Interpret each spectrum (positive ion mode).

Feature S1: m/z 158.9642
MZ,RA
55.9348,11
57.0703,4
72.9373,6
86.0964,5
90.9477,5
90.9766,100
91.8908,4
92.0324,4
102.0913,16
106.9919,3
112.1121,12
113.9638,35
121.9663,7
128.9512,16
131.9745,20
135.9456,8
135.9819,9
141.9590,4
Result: Likely inorganic or metal-containing ion. A better scan would help confirm this. Estimated probability 0.78. Eluted at 5.8 min.

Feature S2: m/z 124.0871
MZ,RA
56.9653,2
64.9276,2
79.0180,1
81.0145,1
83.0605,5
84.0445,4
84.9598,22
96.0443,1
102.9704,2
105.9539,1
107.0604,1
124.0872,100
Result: Tentative composition C6H10N3+. This spectrum alone may not be enough to confirm it. Eluted at 5.8 min.

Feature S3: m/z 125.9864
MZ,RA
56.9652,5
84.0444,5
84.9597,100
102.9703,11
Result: Likely calcium adduct ion: CaC3H4NO2+. Estimated probability 0.65. Eluted at 5.7 min.

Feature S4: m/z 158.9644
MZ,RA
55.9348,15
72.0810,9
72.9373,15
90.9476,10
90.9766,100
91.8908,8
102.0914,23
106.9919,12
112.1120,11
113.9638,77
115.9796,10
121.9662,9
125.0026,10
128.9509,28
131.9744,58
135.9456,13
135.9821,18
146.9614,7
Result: Likely inorganic or metal-containing ion. Estimated probability 0.80. Eluted at 5.4 min.

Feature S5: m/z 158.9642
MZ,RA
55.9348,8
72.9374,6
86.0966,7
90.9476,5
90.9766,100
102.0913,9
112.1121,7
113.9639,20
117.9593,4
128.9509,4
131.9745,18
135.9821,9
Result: Likely inorganic or metal-containing ion. Estimated probability 0.80. Eluted at 6.0 min.

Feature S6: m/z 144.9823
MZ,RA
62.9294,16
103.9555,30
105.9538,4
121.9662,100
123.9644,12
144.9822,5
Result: Likely inorganic or metal-containing ion. Estimated probability 0.80. Eluted at 5.7 min.

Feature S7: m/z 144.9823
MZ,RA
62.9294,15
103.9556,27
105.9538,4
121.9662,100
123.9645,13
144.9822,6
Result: Likely inorganic or metal-containing ion. Estimated probability 0.80. Eluted at 6.0 min.

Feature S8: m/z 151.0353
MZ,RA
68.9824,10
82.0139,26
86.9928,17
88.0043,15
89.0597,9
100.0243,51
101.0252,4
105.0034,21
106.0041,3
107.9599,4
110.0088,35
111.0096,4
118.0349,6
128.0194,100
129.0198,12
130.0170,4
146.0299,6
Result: Likely magnesium adduct ion: MgC5H7N2O2+. Estimated probability 0.79. Eluted at 5.8 min.

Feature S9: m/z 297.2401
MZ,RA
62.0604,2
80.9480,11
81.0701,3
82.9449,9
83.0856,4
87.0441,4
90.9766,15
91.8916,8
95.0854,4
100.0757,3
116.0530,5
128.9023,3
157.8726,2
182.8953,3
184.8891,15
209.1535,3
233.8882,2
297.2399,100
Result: Tentative composition C16H34NaO3+. Another ion of the same compound would help confirm this. Eluted at 6.0 min.

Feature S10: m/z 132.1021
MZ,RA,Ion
62.9294,23,
64.9276,6,
69.0701,4,C5H9+ loss of CH5NO2
86.0965,100,C5H12N+ loss of CH2O2
87.0998,5,
88.0043,28,
89.0020,13,
97.0096,9,
98.0071,4,
103.9556,4,
115.9641,8,
117.9596,3,
121.9663,19,
123.9646,6,
132.1021,3,C6H14NO2+ (precursor)
Result: [M+H]+ of C6H13NO2; a weak lead is Leucine, CC(C)CC(N)C(=O)O or something close to it. Class: Carboxylic acids and derivatives. Estimated probability 0.67. Eluted at 5.8 min.
Candidates for C6H13NO2 [M+H]+, with the chance of each: 0.67 Leucine, CC(C)CC(N)C(=O)O; 0.06 Isoleucine, CCC(C)C(N)C(=O)O; 0.27 none of these

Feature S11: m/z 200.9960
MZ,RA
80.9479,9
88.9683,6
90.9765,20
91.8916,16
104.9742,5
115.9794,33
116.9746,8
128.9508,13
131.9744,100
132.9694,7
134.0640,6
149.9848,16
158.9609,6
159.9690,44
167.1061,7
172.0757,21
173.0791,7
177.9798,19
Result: Likely inorganic or metal-containing ion. Estimated probability 0.80. Eluted at 5.9 min.

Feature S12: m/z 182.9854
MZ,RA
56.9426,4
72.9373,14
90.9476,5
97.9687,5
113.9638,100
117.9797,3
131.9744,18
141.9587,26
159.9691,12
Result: Likely inorganic or metal-containing ion. Estimated probability 0.80. Eluted at 5.7 min.

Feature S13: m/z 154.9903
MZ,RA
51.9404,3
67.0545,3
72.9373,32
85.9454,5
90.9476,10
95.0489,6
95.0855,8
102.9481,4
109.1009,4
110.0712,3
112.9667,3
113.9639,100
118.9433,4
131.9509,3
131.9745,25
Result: Likely inorganic or metal-containing ion. Estimated probability 0.80. Eluted at 5.5 min.

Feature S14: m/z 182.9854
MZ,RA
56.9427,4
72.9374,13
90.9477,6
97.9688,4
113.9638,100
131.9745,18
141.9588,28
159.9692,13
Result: Likely inorganic or metal-containing ion. Estimated probability 0.80. Eluted at 5.5 min.

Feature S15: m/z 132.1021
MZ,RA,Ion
62.9294,21,
64.9276,6,
86.0965,100,C5H12N+ loss of CH2O2
87.0998,6,
88.0042,21,
89.0020,11,
97.0095,8,
98.0072,5,
103.9556,4,
115.9642,5,
121.9663,18,
123.9645,5,
Result: [M+H]+ of C6H13NO2; a weak lead is Leucine, CC(C)CC(N)C(=O)O or something close to it. Class: Carboxylic acids and derivatives. Estimated probability 0.67. Eluted at 5.6 min.
Candidates for C6H13NO2 [M+H]+, with the chance of each: 0.67 Leucine, CC(C)CC(N)C(=O)O; 0.06 Isoleucine, CCC(C)C(N)C(=O)O; 0.27 none of these

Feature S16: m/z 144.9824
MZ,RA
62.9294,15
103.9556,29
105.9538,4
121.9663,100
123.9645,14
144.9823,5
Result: Likely inorganic or metal-containing ion. Estimated probability 0.80. Eluted at 5.5 min.

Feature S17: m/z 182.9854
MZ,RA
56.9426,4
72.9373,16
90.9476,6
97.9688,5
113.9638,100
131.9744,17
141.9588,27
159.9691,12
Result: Likely inorganic or metal-containing ion. Estimated probability 0.80. Eluted at 5.4 min.

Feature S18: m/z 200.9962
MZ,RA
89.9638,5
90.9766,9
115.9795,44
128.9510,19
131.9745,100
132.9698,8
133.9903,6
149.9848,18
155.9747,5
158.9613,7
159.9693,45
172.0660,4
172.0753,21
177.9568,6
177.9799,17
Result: Likely inorganic or metal-containing ion. Estimated probability 0.80. Eluted at 5.5 min.

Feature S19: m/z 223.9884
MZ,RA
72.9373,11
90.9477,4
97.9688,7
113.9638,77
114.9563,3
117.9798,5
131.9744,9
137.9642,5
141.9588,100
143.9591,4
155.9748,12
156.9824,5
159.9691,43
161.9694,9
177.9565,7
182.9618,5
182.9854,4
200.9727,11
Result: Likely inorganic or metal-containing ion. Estimated probability 0.80. Eluted at 5.4 min.

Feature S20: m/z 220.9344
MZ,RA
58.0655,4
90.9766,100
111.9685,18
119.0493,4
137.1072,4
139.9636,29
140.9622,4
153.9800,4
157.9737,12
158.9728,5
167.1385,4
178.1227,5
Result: Likely inorganic or metal-containing ion. Estimated probability 0.80. Eluted at 5.4 min.

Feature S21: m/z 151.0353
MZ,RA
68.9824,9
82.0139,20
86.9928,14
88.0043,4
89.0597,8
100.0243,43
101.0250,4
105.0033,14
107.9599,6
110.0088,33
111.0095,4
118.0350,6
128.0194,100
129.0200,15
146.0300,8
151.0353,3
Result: Likely magnesium adduct ion: MgC5H7N2O2+. Estimated probability 0.79. Eluted at 5.5 min.

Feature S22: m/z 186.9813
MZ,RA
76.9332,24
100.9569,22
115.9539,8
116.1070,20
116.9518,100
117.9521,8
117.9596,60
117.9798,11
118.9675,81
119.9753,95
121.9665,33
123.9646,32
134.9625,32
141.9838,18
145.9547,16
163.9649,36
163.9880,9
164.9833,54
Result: Likely inorganic or metal-containing ion. Estimated probability 0.80. Eluted at 5.6 min.

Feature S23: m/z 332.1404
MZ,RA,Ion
58.0656,35,C3H8N+
90.9766,6,
91.0542,87,C7H7+
109.1014,5,C8H13+
126.0221,13,
128.9538,24,
149.0600,16,
151.1521,5,
166.9108,5,
229.0071,5,
233.2271,5,
240.2685,59,
241.2721,7,
245.1080,7,
275.9373,5,
288.1506,20,C16H19FN3O+ loss of CO2
315.1937,6,
332.1403,100,C17H19FN3O3+ (precursor)
Result: Ion C17H19FN3O3+, likely [M+H]+ of C17H18FN3O3; structure open. A better scan would help confirm this. Estimated probability 0.91. Eluted at 5.5 min.

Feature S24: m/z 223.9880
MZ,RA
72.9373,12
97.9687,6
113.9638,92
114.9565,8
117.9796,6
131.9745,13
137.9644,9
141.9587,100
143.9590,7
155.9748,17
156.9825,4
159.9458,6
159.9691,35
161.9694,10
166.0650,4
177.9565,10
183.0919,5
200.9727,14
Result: Likely inorganic or metal-containing ion. Estimated probability 0.80. Eluted at 5.6 min.

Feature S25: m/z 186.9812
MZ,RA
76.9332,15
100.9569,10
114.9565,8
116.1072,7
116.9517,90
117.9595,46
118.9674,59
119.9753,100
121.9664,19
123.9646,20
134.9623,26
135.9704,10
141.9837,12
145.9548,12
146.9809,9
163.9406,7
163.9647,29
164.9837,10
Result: Likely inorganic or metal-containing ion. Estimated probability 0.80. Eluted at 5.9 min.

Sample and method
Organism: Homo sapiens
Acquired on: Q Exactive
Study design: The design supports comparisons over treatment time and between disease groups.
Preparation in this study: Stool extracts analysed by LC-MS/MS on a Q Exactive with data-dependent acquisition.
Sample: time: week 6; material: feces; clinical group: Crohn's disease
Data set: Untargeted Metabolomics Samples UCSD
Tags: untargeted metabolomics, LCMS
